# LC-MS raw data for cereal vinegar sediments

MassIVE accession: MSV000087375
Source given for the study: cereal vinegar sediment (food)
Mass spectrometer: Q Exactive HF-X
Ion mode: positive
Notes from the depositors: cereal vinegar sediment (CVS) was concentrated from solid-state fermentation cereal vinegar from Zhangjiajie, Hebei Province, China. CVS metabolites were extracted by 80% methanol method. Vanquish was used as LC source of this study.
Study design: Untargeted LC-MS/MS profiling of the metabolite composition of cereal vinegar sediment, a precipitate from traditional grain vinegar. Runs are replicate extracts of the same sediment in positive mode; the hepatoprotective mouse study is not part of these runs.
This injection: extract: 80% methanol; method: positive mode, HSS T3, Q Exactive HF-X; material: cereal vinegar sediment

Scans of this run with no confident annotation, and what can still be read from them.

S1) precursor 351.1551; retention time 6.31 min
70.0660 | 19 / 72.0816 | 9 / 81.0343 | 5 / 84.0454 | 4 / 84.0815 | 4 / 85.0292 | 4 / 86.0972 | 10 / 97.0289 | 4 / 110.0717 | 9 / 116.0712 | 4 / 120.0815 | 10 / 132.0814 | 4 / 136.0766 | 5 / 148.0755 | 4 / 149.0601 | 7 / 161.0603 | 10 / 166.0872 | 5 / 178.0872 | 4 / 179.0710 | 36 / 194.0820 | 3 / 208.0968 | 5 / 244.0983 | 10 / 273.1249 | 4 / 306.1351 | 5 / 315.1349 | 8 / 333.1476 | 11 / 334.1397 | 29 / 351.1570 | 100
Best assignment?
Best ion formula, uncertain: C17H23N2O6+.
Peaks: m/z 70.0660 C4H8N+; m/z 72.0816 C4H10N+; m/z 81.0343 C5H5O+; m/z 84.0454 C4H6NO+; m/z 84.0815 C5H10N+; m/z 85.0292 C4H5O2+; m/z 86.0972 C5H12N+; m/z 97.0289 C5H5O2+; m/z 116.0712 C5H10NO2+; m/z 120.0815 C8H10N+; m/z 132.0814 C9H10N+; m/z 136.0766 C8H10NO+; m/z 148.0755 C9H10NO+; m/z 149.0601 C9H9O2+; m/z 161.0603 C10H9O2+ loss of C7H14N2O4; m/z 166.0872 C9H12NO2+ loss of C8H11NO4; m/z 178.0872 C10H12NO2+ loss of C7H11NO4; m/z 179.0710 C10H11O3+ loss of C7H12N2O3; m/z 194.0820 C10H12NO3+ loss of C7H11NO3; m/z 208.0968 C11H14NO3+ loss of C6H9NO3; m/z 244.0983 C14H14NO3+ loss of C3H9NO3; m/z 273.1249 C15H17N2O3+ loss of C2H6O3; m/z 306.1351 C16H20NO5+ loss of CH3NO; m/z 315.1349 C17H19N2O4+ loss of 2 H2O; m/z 351.1570 precursor

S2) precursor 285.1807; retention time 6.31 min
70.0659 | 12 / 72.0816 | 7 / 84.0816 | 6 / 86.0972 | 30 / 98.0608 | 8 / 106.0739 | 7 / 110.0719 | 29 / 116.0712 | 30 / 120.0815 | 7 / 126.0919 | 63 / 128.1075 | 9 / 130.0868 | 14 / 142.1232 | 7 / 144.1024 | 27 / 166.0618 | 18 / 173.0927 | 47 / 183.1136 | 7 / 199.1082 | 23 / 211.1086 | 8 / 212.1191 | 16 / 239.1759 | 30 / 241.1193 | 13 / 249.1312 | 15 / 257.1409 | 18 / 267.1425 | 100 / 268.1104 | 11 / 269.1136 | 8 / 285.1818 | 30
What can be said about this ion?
Likely formula C14H24N2O4 ([M+H]+, ion C14H25N2O4+).
Peaks: m/z 70.0659 C4H8N+; m/z 72.0816 C4H10N+; m/z 84.0816 C5H10N+; m/z 86.0972 C5H12N+ loss of C9H13NO4; m/z 98.0608 C5H8NO+ loss of C9H17NO3; m/z 116.0712 C5H10NO2+ loss of C9H15NO2; m/z 120.0815 C8H10N+ loss of C6H15NO4; m/z 126.0919 C7H12NO+ loss of C7H13NO3; m/z 128.1075 C7H14NO+ loss of C7H11NO3; m/z 130.0868 C6H12NO2+ loss of C8H13NO2; m/z 142.1232 C8H16NO+ loss of C6H9NO3; m/z 144.1024 C7H14NO2+ loss of C7H11NO2; m/z 173.0927 C7H13N2O3+ loss of C7H12O; m/z 183.1136 C9H15N2O2+ loss of C5H10O2; m/z 199.1082 C9H15N2O3+ loss of C5H10O; m/z 211.1086 C10H15N2O3+ loss of C4H10O; m/z 239.1759 C13H23N2O2+ loss of CH2O2; m/z 241.1193 C11H17N2O4+ loss of C3H8; m/z 285.1818 precursor

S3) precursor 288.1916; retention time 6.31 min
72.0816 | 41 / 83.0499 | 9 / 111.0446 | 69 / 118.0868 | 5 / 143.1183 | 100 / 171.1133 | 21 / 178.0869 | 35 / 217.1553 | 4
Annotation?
Best ion formula, uncertain: C13H26N3O4+.
Peaks: m/z 72.0816 C4H10N+; m/z 83.0499 C5H7O+; m/z 111.0446 C6H7O2+ loss of C7H19N3O2; m/z 118.0868 C5H12NO2+ loss of C8H14N2O2; m/z 143.1183 C7H15N2O+ loss of C6H11NO3; m/z 171.1133 C8H15N2O2+ loss of C5H11NO2; m/z 178.0869 C10H12NO2+ loss of C3H14N2O2; m/z 217.1553 C10H21N2O3+ loss of C3H5NO

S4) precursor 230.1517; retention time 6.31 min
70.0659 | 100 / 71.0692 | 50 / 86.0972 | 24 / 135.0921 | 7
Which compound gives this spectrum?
Small ions: 86.0972 C5H12N+, 70.0659 C4H8N+. Formula: undetermined. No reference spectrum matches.

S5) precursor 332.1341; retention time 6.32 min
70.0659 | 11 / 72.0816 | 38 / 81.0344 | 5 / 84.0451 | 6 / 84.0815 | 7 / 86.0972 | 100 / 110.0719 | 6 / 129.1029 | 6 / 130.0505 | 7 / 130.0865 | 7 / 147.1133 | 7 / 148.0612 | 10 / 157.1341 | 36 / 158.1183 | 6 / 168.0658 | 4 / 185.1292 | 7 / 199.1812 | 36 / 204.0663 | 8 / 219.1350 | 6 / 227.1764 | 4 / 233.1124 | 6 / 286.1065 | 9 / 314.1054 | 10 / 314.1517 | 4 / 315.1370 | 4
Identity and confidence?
Best ion formula, uncertain: C14H22NO8+. This ion alone may not settle the call.
Peaks: m/z 70.0659 C4H8N+; m/z 72.0816 C4H10N+; m/z 81.0344 C5H5O+; m/z 84.0451 C4H6NO+; m/z 84.0815 C5H10N+; m/z 86.0972 C5H12N+; m/z 130.0505 C5H8NO3+; m/z 130.0865 C6H12NO2+; m/z 148.0612 C5H10NO4+ loss of C9H12O4; m/z 158.1183 C8H16NO2+ loss of C6H6O6; m/z 168.0658 C8H10NO3+ loss of C6H12O5; m/z 204.0663 C11H10NO3+ loss of C3H12O5

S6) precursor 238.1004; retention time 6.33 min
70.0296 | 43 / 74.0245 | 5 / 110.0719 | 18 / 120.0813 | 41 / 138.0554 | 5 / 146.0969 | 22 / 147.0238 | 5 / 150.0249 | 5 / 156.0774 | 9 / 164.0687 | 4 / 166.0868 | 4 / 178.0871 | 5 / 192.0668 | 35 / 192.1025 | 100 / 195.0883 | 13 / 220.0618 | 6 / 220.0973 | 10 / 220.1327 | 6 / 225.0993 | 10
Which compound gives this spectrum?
Small ions: 146.0969 C10H12N+, 120.0813 C8H10N+, 110.0719 C5H8N3+, 70.0296 C3H4NO+. Formula: undetermined. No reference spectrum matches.

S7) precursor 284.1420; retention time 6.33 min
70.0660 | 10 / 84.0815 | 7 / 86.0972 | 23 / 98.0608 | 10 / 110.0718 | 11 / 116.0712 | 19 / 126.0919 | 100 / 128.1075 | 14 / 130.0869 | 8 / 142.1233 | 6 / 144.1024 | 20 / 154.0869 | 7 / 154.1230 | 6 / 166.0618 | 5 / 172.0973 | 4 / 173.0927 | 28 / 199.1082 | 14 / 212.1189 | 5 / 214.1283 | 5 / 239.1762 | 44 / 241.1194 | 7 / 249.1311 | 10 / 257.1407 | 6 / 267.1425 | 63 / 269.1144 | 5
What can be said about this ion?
Small ions: 154.0869 C8H12NO2+, 144.1024 C7H14NO2+, 142.1233 C8H16NO+, 130.0869 C6H12NO2+, 128.1075 C7H14NO+, 126.0919 C7H12NO+, 116.0712 C5H10NO2+, 110.0718 C5H8N3+, 98.0608 C5H8NO+, 86.0972 C5H12N+, 84.0815 C5H10N+, 70.0660 C4H8N+. Formula: undetermined. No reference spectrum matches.

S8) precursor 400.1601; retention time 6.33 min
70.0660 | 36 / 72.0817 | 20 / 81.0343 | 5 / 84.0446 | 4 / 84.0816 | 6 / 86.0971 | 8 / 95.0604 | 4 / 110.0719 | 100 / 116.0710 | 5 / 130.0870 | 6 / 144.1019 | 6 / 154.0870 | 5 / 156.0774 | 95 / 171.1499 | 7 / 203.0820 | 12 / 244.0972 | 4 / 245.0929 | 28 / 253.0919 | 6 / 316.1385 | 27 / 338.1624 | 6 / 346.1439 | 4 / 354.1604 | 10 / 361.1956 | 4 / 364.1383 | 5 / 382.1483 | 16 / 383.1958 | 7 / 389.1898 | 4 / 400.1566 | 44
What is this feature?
Small ions: 171.1499 C9H19N2O+, 156.0774 C6H10N3O2+, 130.0870 C6H12NO2+, 116.0710 C5H10NO2+, 110.0719 C5H8N3+, 86.0971 C5H12N+, 84.0816 C5H10N+, 72.0817 C4H10N+, 70.0660 C4H8N+. Formula: undetermined. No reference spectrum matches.

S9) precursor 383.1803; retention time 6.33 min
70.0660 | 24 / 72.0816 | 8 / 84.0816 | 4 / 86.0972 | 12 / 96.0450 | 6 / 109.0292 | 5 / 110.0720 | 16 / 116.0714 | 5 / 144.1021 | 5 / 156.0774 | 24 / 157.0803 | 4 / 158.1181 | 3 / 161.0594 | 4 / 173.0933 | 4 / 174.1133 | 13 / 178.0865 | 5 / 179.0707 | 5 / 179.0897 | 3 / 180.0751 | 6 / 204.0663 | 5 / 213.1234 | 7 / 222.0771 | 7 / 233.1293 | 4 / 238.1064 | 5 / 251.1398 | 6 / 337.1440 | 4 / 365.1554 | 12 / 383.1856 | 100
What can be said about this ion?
Mass differences fit C5H8O4 to 251.1398. Small ions: 174.1133 C8H16NO3+, 173.0933 C7H13N2O3+, 158.1181 C8H16NO2+, 156.0774 C6H10N3O2+, 116.0714 C5H10NO2+, 110.0720 C5H8N3+, 109.0292 C6H5O2+, 96.0450 C5H6NO+, 86.0972 C5H12N+, 84.0816 C5H10N+, 72.0816 C4H10N+, 70.0660 C4H8N+. Formula: undetermined. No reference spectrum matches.

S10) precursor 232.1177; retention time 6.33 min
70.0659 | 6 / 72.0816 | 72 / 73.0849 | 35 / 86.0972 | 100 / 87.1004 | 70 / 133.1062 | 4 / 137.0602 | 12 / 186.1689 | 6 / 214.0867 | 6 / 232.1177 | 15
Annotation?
Likely formula C10H17NO5 ([M+H]+, ion C10H18NO5+).
Peaks: m/z 70.0659 C4H8N+ loss of C6H10O5; m/z 72.0816 C4H10N+ loss of C6H8O5; m/z 86.0972 C5H12N+ loss of C5H6O5; m/z 137.0602 C8H9O2+ loss of C2H9NO3; m/z 232.1177 precursor

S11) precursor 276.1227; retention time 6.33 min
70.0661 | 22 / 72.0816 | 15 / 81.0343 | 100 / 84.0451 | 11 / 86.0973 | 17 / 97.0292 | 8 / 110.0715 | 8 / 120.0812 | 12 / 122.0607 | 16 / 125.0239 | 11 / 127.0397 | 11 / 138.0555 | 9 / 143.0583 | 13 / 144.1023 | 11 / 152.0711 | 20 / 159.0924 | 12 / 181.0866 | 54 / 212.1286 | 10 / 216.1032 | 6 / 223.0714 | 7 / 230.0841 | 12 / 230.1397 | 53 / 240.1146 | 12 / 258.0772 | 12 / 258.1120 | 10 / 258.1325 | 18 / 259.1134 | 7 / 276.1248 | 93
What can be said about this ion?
Likely formula C15H17NO4 ([M+H]+, ion C15H18NO4+).
Peaks: m/z 70.0661 C4H8N+; m/z 72.0816 C4H10N+; m/z 81.0343 C5H5O+ loss of C10H13NO3; m/z 84.0451 C4H6NO+ loss of C11H12O3; m/z 86.0973 C5H12N+ loss of C10H6O4; m/z 97.0292 C5H5O2+ loss of C10H13NO2; m/z 120.0812 C8H10N+ loss of C7H8O4; m/z 122.0607 C7H8NO+ loss of C8H10O3; m/z 125.0239 C6H5O3+ loss of C9H13NO; m/z 127.0397 C6H7O3+ loss of C9H11NO; m/z 138.0555 C7H8NO2+ loss of C8H10O2; m/z 144.1023 C7H14NO2+ loss of C8H4O2; m/z 152.0711 C8H10NO2+ loss of C7H8O2; m/z 181.0866 C10H13O3+ loss of C5H5NO; m/z 216.1032 C13H14NO2+ loss of C2H4O2; m/z 276.1248 precursor

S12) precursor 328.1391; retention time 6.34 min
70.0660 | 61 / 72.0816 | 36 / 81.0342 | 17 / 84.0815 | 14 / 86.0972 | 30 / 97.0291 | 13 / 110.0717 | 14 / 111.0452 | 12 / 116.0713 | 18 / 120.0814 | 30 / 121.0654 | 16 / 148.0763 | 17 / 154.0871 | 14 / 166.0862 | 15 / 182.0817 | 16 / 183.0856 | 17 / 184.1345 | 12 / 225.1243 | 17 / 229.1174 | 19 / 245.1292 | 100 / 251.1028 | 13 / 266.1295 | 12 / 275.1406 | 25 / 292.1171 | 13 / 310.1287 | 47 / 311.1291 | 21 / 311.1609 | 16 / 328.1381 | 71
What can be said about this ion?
Mass differences fit C6H10O4 to 182.0817, C6H10O5 to 166.0862, C6H12O6 to 148.0763. Small ions: 154.0871 C8H12NO2+, 121.0654 C8H9O+, 120.0814 C8H10N+, 116.0713 C5H10NO2+, 111.0452 C6H7O2+, 110.0717 C5H8N3+, 97.0291 C5H5O2+, 86.0972 C5H12N+, 84.0815 C5H10N+, 81.0342 C5H5O+, 72.0816 C4H10N+, 70.0660 C4H8N+. Formula: undetermined. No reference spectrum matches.

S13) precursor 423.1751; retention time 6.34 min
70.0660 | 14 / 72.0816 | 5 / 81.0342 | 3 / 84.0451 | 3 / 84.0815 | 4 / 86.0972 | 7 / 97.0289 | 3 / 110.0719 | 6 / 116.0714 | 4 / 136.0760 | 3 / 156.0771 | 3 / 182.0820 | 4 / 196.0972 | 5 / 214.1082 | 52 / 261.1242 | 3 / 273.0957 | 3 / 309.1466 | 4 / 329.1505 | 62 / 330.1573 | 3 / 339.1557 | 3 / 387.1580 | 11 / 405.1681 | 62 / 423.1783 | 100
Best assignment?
Best ion formula, uncertain: C18H28N2NaO8+. This ion alone may not settle the call.
Peaks: m/z 70.0660 C4H8N+; m/z 72.0816 C4H10N+; m/z 81.0342 C5H5O+; m/z 84.0451 C4H6NO+; m/z 84.0815 C5H10N+; m/z 86.0972 C5H12N+; m/z 97.0289 C5H5O2+; m/z 116.0714 C5H10NO2+; m/z 136.0760 C8H10NO+; m/z 182.0820 C9H12NO3+; m/z 196.0972 C10H14NO3+; m/z 214.1082 C10H16NO4+; m/z 261.1242 C14H17N2O3+ loss of C4H11NaO5; m/z 273.0957 C10H18NaO7+ loss of C8H10N2O; m/z 309.1466 C15H21N2O5+ loss of C3H7NaO3; m/z 329.1505 C18H21N2O4+ loss of H7NaO4; m/z 330.1573 C15H24NO7+ loss of C3H4NNaO; m/z 339.1557 C16H23N2O6+ loss of C2H5NaO2; m/z 423.1783 precursor

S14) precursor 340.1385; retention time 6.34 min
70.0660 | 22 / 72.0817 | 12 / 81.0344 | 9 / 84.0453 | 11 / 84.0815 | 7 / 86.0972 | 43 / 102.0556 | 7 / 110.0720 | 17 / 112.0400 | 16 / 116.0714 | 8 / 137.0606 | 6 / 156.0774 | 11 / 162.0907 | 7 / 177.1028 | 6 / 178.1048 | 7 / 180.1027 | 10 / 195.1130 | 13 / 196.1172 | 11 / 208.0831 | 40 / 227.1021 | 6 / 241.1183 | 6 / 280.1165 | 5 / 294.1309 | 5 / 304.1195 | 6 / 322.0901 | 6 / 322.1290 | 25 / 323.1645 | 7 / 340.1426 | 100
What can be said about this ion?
Best ion formula, uncertain: C16H22NO7+.
Peaks: m/z 70.0660 C4H8N+; m/z 72.0817 C4H10N+; m/z 81.0344 C5H5O+; m/z 84.0453 C4H6NO+; m/z 84.0815 C5H10N+; m/z 86.0972 C5H12N+; m/z 102.0556 C4H8NO2+; m/z 112.0400 C5H6NO2+; m/z 116.0714 C5H10NO2+; m/z 137.0606 C8H9O2+; m/z 180.1027 C10H14NO2+ loss of C6H8O5; m/z 208.0831 C7H14NO6+ loss of C9H8O; m/z 304.1195 C16H18NO5+ loss of 2 H2O; m/z 322.1290 C16H20NO6+ loss of H2O; m/z 340.1426 precursor

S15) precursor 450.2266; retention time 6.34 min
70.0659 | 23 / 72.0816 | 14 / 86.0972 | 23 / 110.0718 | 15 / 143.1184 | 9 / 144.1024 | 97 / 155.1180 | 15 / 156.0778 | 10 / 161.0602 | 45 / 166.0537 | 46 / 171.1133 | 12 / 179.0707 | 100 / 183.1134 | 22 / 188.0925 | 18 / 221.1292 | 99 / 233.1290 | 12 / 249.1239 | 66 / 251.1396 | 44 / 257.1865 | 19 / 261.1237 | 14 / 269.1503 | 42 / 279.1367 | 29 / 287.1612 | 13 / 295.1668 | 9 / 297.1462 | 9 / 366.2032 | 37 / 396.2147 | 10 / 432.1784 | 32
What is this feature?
Small ions: 171.1133 C8H15N2O2+, 156.0778 C6H10N3O2+, 144.1024 C7H14NO2+, 143.1184 C7H15N2O+, 110.0718 C5H8N3+, 86.0972 C5H12N+, 72.0816 C4H10N+, 70.0659 C4H8N+. Formula: undetermined. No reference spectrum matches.

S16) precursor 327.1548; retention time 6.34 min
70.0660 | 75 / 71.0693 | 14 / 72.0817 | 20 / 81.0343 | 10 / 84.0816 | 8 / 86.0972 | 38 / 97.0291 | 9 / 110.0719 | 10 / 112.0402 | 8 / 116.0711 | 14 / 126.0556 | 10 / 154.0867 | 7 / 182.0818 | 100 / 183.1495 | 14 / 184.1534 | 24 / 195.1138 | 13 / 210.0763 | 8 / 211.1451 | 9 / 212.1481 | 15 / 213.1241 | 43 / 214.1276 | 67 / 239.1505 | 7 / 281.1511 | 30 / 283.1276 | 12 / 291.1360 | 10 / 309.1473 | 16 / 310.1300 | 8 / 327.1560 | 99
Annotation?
Best ion formula, uncertain: C15H23N2O6+.
Peaks: m/z 70.0660 C4H8N+; m/z 72.0817 C4H10N+; m/z 81.0343 C5H5O+; m/z 84.0816 C5H10N+; m/z 86.0972 C5H12N+; m/z 97.0291 C5H5O2+; m/z 112.0402 C5H6NO2+; m/z 116.0711 C5H10NO2+; m/z 126.0556 C6H8NO2+; m/z 154.0867 C8H12NO2+ loss of C7H11NO4; m/z 182.0818 C9H12NO3+ loss of C6H11NO3; m/z 183.1495 C10H19N2O+ loss of C5H4O5; m/z 195.1138 C10H15N2O2+ loss of C5H8O4; m/z 210.0763 C10H12NO4+ loss of C5H11NO2; m/z 211.1451 C11H19N2O2+ loss of C4H4O4; m/z 213.1241 C10H17N2O3+ loss of C5H6O3; m/z 281.1511 C14H21N2O4+ loss of CH2O2; m/z 291.1360 C15H19N2O4+ loss of 2 H2O; m/z 310.1300 C15H20NO6+ loss of NH3; m/z 327.1560 precursor

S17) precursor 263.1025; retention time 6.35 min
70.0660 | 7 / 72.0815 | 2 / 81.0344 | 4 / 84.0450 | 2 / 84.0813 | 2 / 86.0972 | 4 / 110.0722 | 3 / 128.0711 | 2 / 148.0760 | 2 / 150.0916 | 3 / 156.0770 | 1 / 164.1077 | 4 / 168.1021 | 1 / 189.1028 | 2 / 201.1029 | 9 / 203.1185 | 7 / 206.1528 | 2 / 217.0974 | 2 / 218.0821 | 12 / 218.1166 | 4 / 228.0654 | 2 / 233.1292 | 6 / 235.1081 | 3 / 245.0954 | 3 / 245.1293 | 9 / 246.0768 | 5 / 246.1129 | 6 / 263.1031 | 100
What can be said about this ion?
Best ion formula, uncertain: C13H15N2O4+.
Peaks: m/z 70.0660 C4H8N+ loss of C9H7NO4; m/z 72.0815 C4H10N+ loss of C9H5NO4; m/z 81.0344 C5H5O+ loss of C8H10N2O3; m/z 84.0450 C4H6NO+ loss of C9H9NO3; m/z 84.0813 C5H10N+ loss of C8H5NO4; m/z 128.0711 C6H10NO2+ loss of C7H5NO2; m/z 148.0760 C9H10NO+ loss of C4H5NO3; m/z 150.0916 C9H12NO+ loss of C4H3NO3; m/z 164.1077 C10H14NO+ loss of C3HNO3; m/z 189.1028 C11H13N2O+ loss of C2H2O3; m/z 201.1029 C12H13N2O+ loss of CH2O3; m/z 217.0974 C12H13N2O2+ loss of CH2O2; m/z 218.0821 C12H12NO3+ loss of CH3NO; m/z 235.1081 C12H15N2O3+ loss of CO; m/z 246.0768 C13H12NO4+ loss of NH3; m/z 263.1031 precursor

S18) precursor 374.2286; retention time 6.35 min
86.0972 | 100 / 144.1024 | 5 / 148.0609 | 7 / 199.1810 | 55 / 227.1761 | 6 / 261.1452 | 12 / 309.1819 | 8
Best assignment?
Tentatively Ile-Ile-Glu, CCC(C)C(N)C(=O)NC(C(=O)NC(CCC(=O)O)C(=O)O)C(C)CC or a related isomer (C17H31N3O6, [M+H]+).
Peaks: m/z 86.0972 C5H12N+; m/z 144.1024 C7H14NO2+; m/z 148.0609 C5H10NO4+; m/z 199.1810 C11H23N2O+ loss of C6H9NO5; m/z 227.1761 C12H23N2O2+ loss of C5H9NO4; m/z 261.1452 C11H21N2O5+ loss of C6H11NO; m/z 309.1819 C16H25N2O4+ loss of CH7NO2
Chance of each structure for C17H31N3O6 [M+H]+: Ile-Ile-Glu, CCC(C)C(N)C(=O)NC(C(=O)NC(CCC(=O)O)C(=O)O)C(C)CC: 16%; Leu-Leu-Glu, CC(C)CC(N)C(=O)NC(CC(C)C)C(=O)NC(CCC(=O)O)C(=O)O: 10%; Ile-Leu-Glu, CCC(C)C(N)C(=O)NC(CC(C)C)C(=O)NC(CCC(=O)O)C(=O)O: 7%; Leu-Ile-Glu, CCC(C)C(NC(=O)C(N)CC(C)C)C(=O)NC(CCC(=O)O)C(=O)O: 5%; something else: 62%

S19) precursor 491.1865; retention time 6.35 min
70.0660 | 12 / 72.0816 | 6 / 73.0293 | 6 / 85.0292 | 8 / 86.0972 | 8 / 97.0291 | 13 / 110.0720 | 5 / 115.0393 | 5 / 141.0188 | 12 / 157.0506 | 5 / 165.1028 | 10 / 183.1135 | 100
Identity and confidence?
Candidate ion formulas, none certain: C20H31N2O12+ (90% of fragment height). If C20H31N2O12+: peaks explained: 183.1135 C9H15N2O2+, 165.1028 C9H13N2O+, 157.0506 C7H9O4+, 141.0188 C6H5O4+, 115.0393 C5H7O3+, 97.0291 C5H5O2+, 86.0972 C5H12N+, 85.0292 C4H5O2+, 73.0293 C3H5O2+, 72.0816 C4H10N+, 70.0660 C4H8N+. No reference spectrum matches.
